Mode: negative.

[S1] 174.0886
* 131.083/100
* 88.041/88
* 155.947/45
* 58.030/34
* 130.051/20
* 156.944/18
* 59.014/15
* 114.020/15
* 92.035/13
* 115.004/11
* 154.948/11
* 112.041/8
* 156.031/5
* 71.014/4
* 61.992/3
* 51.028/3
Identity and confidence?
Likely Citrulline, NC(=O)NCCCC(N)C(=O)O (C6H13N3O3, [M-H]-). Eluted at 655 s. Energy setting: 40.
Peaks: 131.083 C5H11N2O2- loss of HNCO; 130.051 C5H8NO3- loss of CH4N2; 114.020 C4H4NO3- loss of C2H8N2; 112.041 C5H6NO2- loss of CH6N2O; 92.035 C2H6NO3- loss of C4H6N2; 88.041 C3H6NO2- loss of C3H6N2O; 71.014 C3H3O2- loss of C3H9N3O; 59.014 C2H3O2- acetate or sugar cross-ring ion; 58.030 C2H4NO- loss of C4H8N2O2
Possible structures for C6H13N3O3 [M-H]- (probability): 0.70 Citrulline, NC(=O)NCCCC(N)C(=O)O; 0.30 none of these

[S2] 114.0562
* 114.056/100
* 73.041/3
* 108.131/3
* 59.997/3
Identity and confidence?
Ion formula C5H8NO2-; adduct and structure open. Eluted at 658 s. Energy setting: 40.

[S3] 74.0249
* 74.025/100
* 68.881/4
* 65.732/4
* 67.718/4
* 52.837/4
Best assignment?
Ion formula C2H4NO2-; adduct and structure open. Possibly formed in the source. Eluted at 660 s. Energy setting: 40.

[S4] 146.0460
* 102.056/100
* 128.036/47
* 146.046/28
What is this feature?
Tentatively glutamic acid, NC(CCC(=O)O)C(=O)O or a related isomer (C5H9NO4, [M-H]-). Eluted at 665 s. Energy setting: 40.
Peaks: 146.046 C5H8NO4- (precursor); 128.036 C5H6NO3- loss of H2O; 102.056 C4H8NO2- loss of CO2
Possible structures for C5H9NO4 [M-H]- (probability): 0.41 glutamic acid, NC(CCC(=O)O)C(=O)O; 0.13 threo-beta-Methylaspartic acid, CC(C(=O)O)C(N)C(=O)O; 0.03 5-amino-4-hydroxy-5-oxopentanoic acid, NC(=O)C(O)CCC(=O)O (in silico); 0.43 none of these

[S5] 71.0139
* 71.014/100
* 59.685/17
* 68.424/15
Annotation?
Ion formula C3H3O2-; adduct and structure open. This ion alone may not settle the call. Eluted at 666 s. Energy setting: 40.

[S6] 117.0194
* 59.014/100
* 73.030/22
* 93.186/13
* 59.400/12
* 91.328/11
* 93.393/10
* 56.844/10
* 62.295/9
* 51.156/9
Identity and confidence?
Ion formula C4H5O4-; adduct and structure open. Eluted at 667 s. Energy setting: 40.
Peaks: 73.030 C3H5O2- loss of CO2; 59.014 C2H3O2- loss of C2H2O2

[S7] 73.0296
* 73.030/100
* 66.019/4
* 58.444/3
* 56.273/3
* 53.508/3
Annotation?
Ion formula C3H5O2-; adduct and structure open. A better scan would help confirm this. Eluted at 680 s. Energy setting: 40.

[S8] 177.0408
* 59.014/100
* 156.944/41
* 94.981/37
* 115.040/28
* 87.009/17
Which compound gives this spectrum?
Likely formula C6H10O6 ([M-H]-, ion C6H9O6-). Eluted at 680 s. Energy setting: 40.
Peaks: 115.040 C5H7O3- loss of CH2O3; 87.009 C3H3O3- loss of C3H6O3; 59.014 C2H3O2- loss of C4H6O4
Possible structures for C6H10O6 [M-H]- (probability): 0.16 3-keto-galactose, O=C1C(O)C(O)OC(CO)C1O; 0.09 6-dehydro-glucose, O=CC1OC(O)C(O)C(O)C1O; 0.09 2-keto-3-deoxy-d-gluconic acid, O=C(O)C(=O)CC(O)C(O)CO; 0.66 none of these

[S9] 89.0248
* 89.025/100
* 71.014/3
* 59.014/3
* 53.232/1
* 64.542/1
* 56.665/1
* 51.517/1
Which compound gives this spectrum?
Tentatively Glyceraldehyde, O=CC(O)CO or a related isomer (C3H6O3, [M-H]-). Eluted at 681 s. Energy setting: 40.
Peaks: 89.025 C3H5O3- (precursor); 71.014 C3H3O2- loss of H2O; 59.014 C2H3O2- loss of CH2O
Possible structures for C3H6O3 [M-H]- (probability): 0.30 Lactic acid, CC(O)C(=O)O; 0.23 Glyceraldehyde, O=CC(O)CO; 0.47 none of these

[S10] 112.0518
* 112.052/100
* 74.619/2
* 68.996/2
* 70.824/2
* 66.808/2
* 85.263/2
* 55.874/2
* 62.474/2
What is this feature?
Tentative composition C4H6N3O-. A better scan would help confirm this. Eluted at 681 s. Energy setting: 40.

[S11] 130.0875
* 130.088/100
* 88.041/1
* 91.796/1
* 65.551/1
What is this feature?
Ion formula C6H12NO2-; adduct and structure open. A better scan would help confirm this. Eluted at 683 s. Energy setting: 40.

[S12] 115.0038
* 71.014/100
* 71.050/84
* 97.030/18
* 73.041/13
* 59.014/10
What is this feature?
Likely formula C4H4O4 ([M-H]-, ion C4H3O4-). Eluted at 683 s. Energy setting: 40.

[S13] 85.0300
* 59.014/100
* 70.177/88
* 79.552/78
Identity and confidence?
Ion formula C4H5O2-; adduct and structure open. This ion alone may not settle the call. Much of the strong signal is not assigned to this ion. Eluted at 690 s. Energy setting: 40.

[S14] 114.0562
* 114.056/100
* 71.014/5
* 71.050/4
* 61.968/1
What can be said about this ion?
Likely formula C5H9NO2 ([M-H]-, ion C5H8NO2-). Eluted at 693 s. Energy setting: 40.
Peaks: 114.056 C5H8NO2- (precursor); 71.050 C4H7O- loss of HNCO; 71.014 C3H3O2- loss of C2H5N

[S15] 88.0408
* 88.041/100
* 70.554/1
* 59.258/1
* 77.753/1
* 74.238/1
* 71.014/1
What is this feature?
Ion formula C3H6NO2-; adduct and structure open. A better scan would help confirm this. Eluted at 696 s. Energy setting: 40.

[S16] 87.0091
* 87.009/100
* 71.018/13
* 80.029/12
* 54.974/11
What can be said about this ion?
Tentative composition C3H3O3-. Possibly formed in the source. Eluted at 701 s. Energy setting: 40.

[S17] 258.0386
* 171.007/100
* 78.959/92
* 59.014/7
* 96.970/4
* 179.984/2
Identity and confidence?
Tentatively glycero-3-phosphoserine, NC(COP(=O)(O)OCC(O)CO)C(=O)O (C6H14NO8P, [M-H]-). Eluted at 703 s. Energy setting: 40.
Peaks: 171.007 C3H8O6P- loss of C3H5NO2; 78.959 O3P- loss of C6H13NO5; 59.014 C2H3O2- loss of C4H10NO6P
Possible structures for C6H14NO8P [M-H]- (probability): 0.64 glycero-3-phosphoserine, NC(COP(=O)(O)OCC(O)CO)C(=O)O; 0.05 NC(COP(=O)(O)OC(CO)CO)C(=O)O; 0.31 none of these

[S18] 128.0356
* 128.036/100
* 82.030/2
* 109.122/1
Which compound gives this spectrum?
Ion formula C5H6NO3-; adduct and structure open. A better scan would help confirm this. Eluted at 708 s. Energy setting: 40.
Peaks: 128.036 C5H6NO3- (precursor); 82.030 C4H4NO- loss of CH2O2

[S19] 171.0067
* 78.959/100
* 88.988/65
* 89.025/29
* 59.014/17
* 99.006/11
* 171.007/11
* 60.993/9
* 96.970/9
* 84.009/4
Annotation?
Likely formula C3H9O6P ([M-H]-, ion C3H8O6P-). The spectrum may be mixed. Eluted at 709 s. Energy setting: 40.
Peaks: 171.007 C3H8O6P- (precursor); 96.970 H2O4P- loss of C3H6O2; 89.025 C3H5O3- loss of H3O3P; 78.959 O3P- loss of C3H8O3; 60.993 CHO3- loss of C2H7O3P; 59.014 C2H3O2- loss of CH5O4P
Possible structures for C3H9O6P [M-H]- (probability): 0.30 Glycerol 3-phosphate, O=P(O)(O)OCC(O)CO; 0.14 Glycerol 2-phosphate, O=P(O)(O)OC(CO)CO; 0.03 CC(O)C(O)(O)P(=O)(O)O (in silico); 0.53 none of these

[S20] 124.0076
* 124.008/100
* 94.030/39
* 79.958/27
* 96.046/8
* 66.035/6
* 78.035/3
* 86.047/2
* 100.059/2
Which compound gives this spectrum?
Ion formula C2H6NO3S-; adduct and structure open. The spectrum may be mixed. Eluted at 718 s. Energy setting: 40.

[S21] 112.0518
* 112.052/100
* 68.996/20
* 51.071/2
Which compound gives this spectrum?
Ion formula C4H6N3O-; adduct and structure open. A better scan would help confirm this. Eluted at 723 s. Energy setting: 40.

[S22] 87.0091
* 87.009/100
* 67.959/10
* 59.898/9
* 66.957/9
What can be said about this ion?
Tentative composition C3H3O3-. Eluted at 725 s. Energy setting: 40.

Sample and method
Organism or sample type: Mus musculus
Mass spectrometer: Thermo Q Exactive Plus Orbitrap
Study design: Bone marrow-derived macrophages from wild-type and ApoE-knockout mice were profiled by HILIC LC-MS metabolomics to test how ApoE affects mitochondrial and central carbon metabolism. Wild-type cells were also stimulated with IL-4.
Preparation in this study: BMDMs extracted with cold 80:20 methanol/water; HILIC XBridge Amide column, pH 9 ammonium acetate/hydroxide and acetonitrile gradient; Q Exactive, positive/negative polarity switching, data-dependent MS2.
Treatment: untreated
Material: bone marrow-derived macrophages
Genotype: wild type
Sample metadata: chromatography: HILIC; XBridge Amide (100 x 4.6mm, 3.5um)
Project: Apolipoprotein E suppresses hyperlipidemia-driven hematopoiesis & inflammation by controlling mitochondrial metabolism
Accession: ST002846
